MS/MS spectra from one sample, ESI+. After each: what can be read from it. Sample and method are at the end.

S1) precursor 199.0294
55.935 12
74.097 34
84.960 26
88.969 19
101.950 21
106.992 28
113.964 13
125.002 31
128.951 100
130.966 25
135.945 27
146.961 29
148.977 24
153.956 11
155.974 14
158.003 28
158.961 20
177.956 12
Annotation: Likely inorganic or metal-containing ion. (p = 0.80). Retention 1805 s.

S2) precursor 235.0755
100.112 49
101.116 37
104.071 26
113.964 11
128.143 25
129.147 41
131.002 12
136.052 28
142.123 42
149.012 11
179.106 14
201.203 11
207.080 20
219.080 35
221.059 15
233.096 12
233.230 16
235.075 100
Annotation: Ion formula C16H11O2+; adduct and structure open. Possibly formed in the source. Retention 1788 s.

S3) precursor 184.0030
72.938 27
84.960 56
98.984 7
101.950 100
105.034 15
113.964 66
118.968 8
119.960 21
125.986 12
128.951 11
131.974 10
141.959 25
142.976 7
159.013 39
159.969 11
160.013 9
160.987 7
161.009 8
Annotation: Likely inorganic or metal-containing ion. (p = 0.80). Retention 1803 s.

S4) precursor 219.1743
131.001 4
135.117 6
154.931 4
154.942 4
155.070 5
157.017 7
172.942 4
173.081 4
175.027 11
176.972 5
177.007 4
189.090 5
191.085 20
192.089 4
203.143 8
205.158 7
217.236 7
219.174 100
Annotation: Ion C15H23O+, likely [M+H]+ of C15H22O; structure open. Retention 1802 s.

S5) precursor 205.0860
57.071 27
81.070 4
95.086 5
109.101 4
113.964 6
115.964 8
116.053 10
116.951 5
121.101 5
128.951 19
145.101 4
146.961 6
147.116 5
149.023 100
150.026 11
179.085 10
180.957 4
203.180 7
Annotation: Tentative composition C12H13O3+. (p = 0.87). Retention 1796 s.
Ranked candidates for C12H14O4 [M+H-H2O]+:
Diethyl phthalate, CCOC(=O)c1ccccc1C(=O)OCC: 0.21
Monobutyl phthalate, CCCCOC(=O)c1ccccc1C(=O)O: 0.08
something else: 0.71
Peaks:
57.071: C4H9+
81.070: C6H9+
121.101: C9H13+ loss of C3O3
149.023: C8H5O3+ loss of C4H8

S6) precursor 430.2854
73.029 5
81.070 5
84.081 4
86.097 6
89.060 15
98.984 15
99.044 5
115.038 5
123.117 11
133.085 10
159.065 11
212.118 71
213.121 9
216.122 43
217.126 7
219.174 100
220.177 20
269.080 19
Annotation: By mass alone: 123.117 C9H15+, 99.044 C5H7O2+, 89.060 C4H9O2+, 86.097 C5H12N+. Often a marker: 89.060 (polyethylene glycol unit); isomers are possible. No formula scored well. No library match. Retention 1805 s.

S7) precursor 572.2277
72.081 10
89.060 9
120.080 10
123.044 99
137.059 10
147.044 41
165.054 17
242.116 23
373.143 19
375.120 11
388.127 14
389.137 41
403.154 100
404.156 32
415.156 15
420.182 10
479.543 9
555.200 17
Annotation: By mass alone: 123.044 C7H7O2+, 120.080 C8H10N+, 89.060 C4H9O2+, 72.081 C4H10N+. No formula scored well. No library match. Retention 1804 s.

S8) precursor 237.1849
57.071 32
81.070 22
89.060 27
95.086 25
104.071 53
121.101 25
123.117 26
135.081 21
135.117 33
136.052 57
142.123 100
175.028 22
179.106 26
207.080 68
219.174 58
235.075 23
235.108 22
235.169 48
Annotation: Ion C15H25O2+, likely [M+H]+ of C15H24O2; structure open. Retention 1799 s.

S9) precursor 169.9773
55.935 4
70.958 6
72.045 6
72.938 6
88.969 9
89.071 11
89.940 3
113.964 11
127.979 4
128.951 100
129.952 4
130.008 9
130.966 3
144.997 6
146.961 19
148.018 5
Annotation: Reads as iron adduct ion (FeC4H6N2O2+). (p = 0.96). Retention 1785 s.

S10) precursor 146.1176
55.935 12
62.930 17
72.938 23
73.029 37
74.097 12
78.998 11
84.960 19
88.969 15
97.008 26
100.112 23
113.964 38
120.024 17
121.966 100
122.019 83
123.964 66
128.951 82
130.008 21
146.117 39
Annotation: Tentative composition C7H16NO2+. Some main peaks are unassigned, so the spectrum may be mixed. Retention 1801 s.

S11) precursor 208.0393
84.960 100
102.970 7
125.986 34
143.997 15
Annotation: Likely inorganic or metal-containing ion. (p = 0.80). Retention 1795 s.

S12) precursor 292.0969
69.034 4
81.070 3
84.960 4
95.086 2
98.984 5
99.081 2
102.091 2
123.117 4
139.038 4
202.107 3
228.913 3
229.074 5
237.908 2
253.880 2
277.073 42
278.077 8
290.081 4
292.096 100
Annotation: Tentative composition C18H14NO3+. (p = 0.87). Retention 1799 s.
Ranked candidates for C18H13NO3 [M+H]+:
Lysicamine, COc1cc2ccnc3c2c(c1OC)-c1ccccc1C3=O: 0.10
something else: 0.90
Peaks:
69.034: C4H5O+
139.038: C7H7O3+
229.074: C13H11NO3+•
277.073: C17H11NO3+•
292.096: C18H14NO3+ (precursor)

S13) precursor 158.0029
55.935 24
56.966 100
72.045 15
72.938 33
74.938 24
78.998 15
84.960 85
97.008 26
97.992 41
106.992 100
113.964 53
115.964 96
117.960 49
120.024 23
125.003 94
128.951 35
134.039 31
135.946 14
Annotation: Likely inorganic or metal-containing ion. (p = 0.80). Retention 1787 s.

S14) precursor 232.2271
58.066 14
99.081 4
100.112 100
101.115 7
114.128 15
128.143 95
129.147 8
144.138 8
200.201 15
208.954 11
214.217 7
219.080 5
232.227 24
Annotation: Tentative composition C13H30NO2+. (p = 0.84). Retention 1806 s.
Peaks:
58.066: C3H8N+
100.112: C6H14N+
114.128: C7H16N+
128.143: C8H18N+
144.138: C8H18NO+ loss of C5H12O
200.201: C12H26NO+ loss of CH4O
214.217: C13H28NO+ loss of H2O
232.227: C13H30NO2+ (precursor)

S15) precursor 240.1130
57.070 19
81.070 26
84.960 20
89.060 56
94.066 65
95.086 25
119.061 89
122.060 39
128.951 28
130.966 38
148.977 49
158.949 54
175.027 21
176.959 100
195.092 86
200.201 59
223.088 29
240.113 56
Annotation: Ion C14H14N3O+, likely [M+H]+ of C14H13N3O; structure open. Retention 1795 s.

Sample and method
Species: Nelumbo nucifera
Mass spectrometer: Q Exactive
Study design: Lotus leaf (Nelumbinis Folium) was analysed by LC-MS/MS for a GNPS molecular networking workshop.
Run details: material: leaf; method: Q Exactive
Data set: Workshop molecular network
Tags: Lotus leaf (Nelumbinis Folium), GNPS
Repository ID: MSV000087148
